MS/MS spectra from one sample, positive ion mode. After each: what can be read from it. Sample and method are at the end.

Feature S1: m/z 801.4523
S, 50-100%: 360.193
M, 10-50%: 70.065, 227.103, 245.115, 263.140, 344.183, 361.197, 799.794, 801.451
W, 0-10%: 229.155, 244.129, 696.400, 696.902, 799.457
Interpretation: Fragments with one fitting formula: 70.065 C4H8N+. RT 488 s.

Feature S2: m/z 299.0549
S, 50-100%: 299.055 [C16H11O6+ (precursor)]
M, 10-50%: 181.014 [C8H5O5+], 282.053 [C16H10O5+•], 297.076
W, 0-10%: 103.055 [C8H7+], 119.049 [C8H7O+], 123.008, 145.029 [C9H5O2+], 185.060 [C12H9O2+], 225.056 [C14H9O3+ loss of C2H2O3], 243.065 [C14H11O4+ loss of C2O2], 269.044 [C15H9O5+ loss of CH2O], 271.061 [C15H11O5+ loss of CO], 283.056
Interpretation: C16H11O6+; most likely C16H10O6 as [M+H]+. No structure assigned. (p = 0.98). RT 528 s.
Possible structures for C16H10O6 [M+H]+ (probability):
  Irisone B, O=c1c(-c2ccccc2O)coc2cc3c(c(O)c12)OCO3: 0.27
  Irilone, O=c1c(-c2ccc(O)cc2)coc2cc3c(c(O)c12)OCO3: 0.10
  O=c1cc(-c2ccccc2O)oc2cc3c(c(O)c12)OCO3 (in silico): 0.06
  not listed: 0.57

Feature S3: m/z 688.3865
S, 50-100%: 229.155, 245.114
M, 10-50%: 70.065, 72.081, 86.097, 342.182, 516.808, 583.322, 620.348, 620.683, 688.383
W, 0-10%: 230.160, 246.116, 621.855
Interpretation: Fragments with one fitting formula: 86.097 C5H12N+, 72.081 C4H10N+, 70.065 C4H8N+. Commonly read as 86.097 (leucine or isoleucine immonium), 70.065 (proline immonium), though other structures fit. RT 494 s.

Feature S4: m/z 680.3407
S, 50-100%: 327.146
M, 10-50%: 70.065 [C4H8N+], 183.150, 211.144 [C11H19N2O2+], 229.155 [C11H21N2O3+], 242.057 [C12H8N3O3+], 245.114, 309.136, 326.209, 328.149, 355.140, 565.277, 680.341 [C34H46N7O8+ (precursor)]
W, 0-10%: 260.066 [C12H10N3O4+]
Interpretation: Best ion formula, uncertain: C34H46N7O8+. (p = 0.58). RT 476 s.

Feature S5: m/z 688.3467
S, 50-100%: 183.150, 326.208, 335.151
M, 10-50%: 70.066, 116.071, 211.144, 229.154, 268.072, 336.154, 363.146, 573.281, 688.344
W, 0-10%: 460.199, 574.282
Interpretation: Fragments with one fitting formula: 116.071 C5H10NO2+, 70.066 C4H8N+. Commonly read as 70.066 (proline immonium), though other structures fit. RT 544 s.

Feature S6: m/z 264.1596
S, 50-100%: 120.081, 166.086 [C9H12NO2+ loss of C6H10O]
M, 10-50%: 121.084
W, 0-10%: 103.055 [C8H7+], 167.090
Interpretation: [M+H]+ of C15H21NO3; best candidate, uncertain: Phe-C6:0, CCCCCC(=O)NC(Cc1ccccc1)C(=O)O. Likely class: Carboxylic acids and derivatives. (p = 0.66). RT 484 s.
Possible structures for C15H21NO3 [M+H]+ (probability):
  Phe-C6:0, CCCCCC(=O)NC(Cc1ccccc1)C(=O)O: 0.66
  2-(4-methylpentanoylamino)-3-phenylpropanoic acid, CC(C)CCC(=O)NC(Cc1ccccc1)C(=O)O: 0.07
  not listed: 0.27

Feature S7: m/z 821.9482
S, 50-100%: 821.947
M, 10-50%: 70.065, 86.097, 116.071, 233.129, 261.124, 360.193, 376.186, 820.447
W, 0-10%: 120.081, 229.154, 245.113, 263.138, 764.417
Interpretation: Fragments with one fitting formula: 116.071 C5H10NO2+, 86.097 C5H12N+, 70.065 C4H8N+. Commonly read as 86.097 (leucine or isoleucine immonium), 70.065 (proline immonium), though other structures fit. RT 478 s.

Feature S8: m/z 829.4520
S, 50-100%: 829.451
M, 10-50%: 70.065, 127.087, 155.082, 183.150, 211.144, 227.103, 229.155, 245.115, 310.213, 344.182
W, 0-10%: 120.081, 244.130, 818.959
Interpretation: Fragments with one fitting formula: 70.065 C4H8N+. Commonly read as 70.065 (proline immonium), though other structures fit. RT 506 s.

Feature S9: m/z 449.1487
S, 50-100%: 393.086 [C15H23O8P2+ loss of C4H8]
M, 10-50%: 83.049 [C5H7O+], 163.015 [C5H8O4P+], 337.024 [C11H15O8P2+], 394.088, 449.149 [C19H31O8P2+ (precursor)]
W, 0-10%: 147.117 [C11H15+], 175.017, 338.028
Interpretation: [M+H]+ of C19H30O8P2; best candidate, uncertain: CC(C)(C)c1ccc(OP2(=O)OCC3(COP(=O)(O)OC3)CO2)c(C(C)(C)C)c1. (p = 0.55). RT 531 s.
Possible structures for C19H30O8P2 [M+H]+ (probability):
  CC(C)(C)c1ccc(OP2(=O)OCC3(COP(=O)(O)OC3)CO2)c(C(C)(C)C)c1: 0.55
  not listed: 0.45

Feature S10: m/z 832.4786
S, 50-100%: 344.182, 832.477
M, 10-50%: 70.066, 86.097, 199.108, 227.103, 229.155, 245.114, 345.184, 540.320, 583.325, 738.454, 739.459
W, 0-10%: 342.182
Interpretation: Fragments with one fitting formula: 86.097 C5H12N+, 70.066 C4H8N+. Commonly read as 70.066 (proline immonium), though other structures fit. RT 495 s.

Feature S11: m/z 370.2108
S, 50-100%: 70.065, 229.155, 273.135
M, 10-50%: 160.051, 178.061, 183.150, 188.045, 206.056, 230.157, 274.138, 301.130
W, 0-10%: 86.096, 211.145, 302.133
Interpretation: Fragments with one fitting formula: 86.096 C5H12N+, 70.065 C4H8N+. Commonly read as 70.065 (proline immonium), though other structures fit. Tentative formulas, best first: C21H28N3O3+ (77% of fragment height). RT 524 s.

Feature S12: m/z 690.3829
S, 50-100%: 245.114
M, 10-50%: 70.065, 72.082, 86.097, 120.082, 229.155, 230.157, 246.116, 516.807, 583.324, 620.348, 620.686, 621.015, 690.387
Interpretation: Fragments with one fitting formula: 86.097 C5H12N+, 70.065 C4H8N+. Commonly read as 86.097 (leucine or isoleucine immonium), 70.065 (proline immonium), though other structures fit. RT 491 s.

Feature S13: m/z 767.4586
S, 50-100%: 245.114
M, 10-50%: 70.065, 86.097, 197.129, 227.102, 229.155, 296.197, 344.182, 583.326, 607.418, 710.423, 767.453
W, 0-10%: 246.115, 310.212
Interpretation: Fragments with one fitting formula: 86.097 C5H12N+, 70.065 C4H8N+. Commonly read as 70.065 (proline immonium), though other structures fit. RT 478 s.

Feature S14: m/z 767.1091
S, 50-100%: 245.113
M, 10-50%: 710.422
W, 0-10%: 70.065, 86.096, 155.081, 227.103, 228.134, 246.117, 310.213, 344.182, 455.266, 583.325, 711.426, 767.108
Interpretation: Fragments with one fitting formula: 86.096 C5H12N+, 70.065 C4H8N+. RT 484 s.

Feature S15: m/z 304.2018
S, 50-100%: 248.140 [C13H18N3O2+ loss of C4H8], 304.202 [C17H26N3O2+ (precursor)]
M, 10-50%: 218.093 [C11H12N3O2+ loss of C6H14], 219.100 [C11H13N3O2+•], 249.143
W, 0-10%: 137.071 [C7H9N2O+], 190.097 [C10H12N3O+], 275.164
Interpretation: C17H26N3O2+; most likely C17H25N3O2 as [M+H]+. No structure assigned. (p = 0.88). RT 518 s.

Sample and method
Mass spectrometer: impact
Sample: treatment: untreated control; run type: medium control; medium: LB
Dataset: Burkholderia trimethoprim LB
MassIVE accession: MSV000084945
